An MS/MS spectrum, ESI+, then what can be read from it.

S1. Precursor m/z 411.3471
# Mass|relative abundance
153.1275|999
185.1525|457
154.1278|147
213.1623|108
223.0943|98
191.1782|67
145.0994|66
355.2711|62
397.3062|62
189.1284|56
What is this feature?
A weak lead: FA 15:1 ester of 3-hydroxydecanoic acid, C25H46O4, [M+H]+. Elutes at 6.4 min.
Fragment ions: m/z 153.1275 C10H17O+; m/z 185.1525 C11H21O2+; m/z 191.1782 C14H23+; m/z 213.1623 C16H21+

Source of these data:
Acquired on: maXis
Preparation in this study: Chemically synthesized acyl ester mixtures; LC-MS/MS on Bruker maXis HD Q-ToF, Kinetex polar C18 column, water/acetonitrile with 0.1% formic acid gradient, positive mode.
Material: synthetic acyl ester mixture with fatty acid C14:1
Run type: standard
Method: LC-MS/MS, maXis Q-ToF, positive mode
Data set: Synthetic mixtures of acyl esters
Keywords: acyl esters, lipid
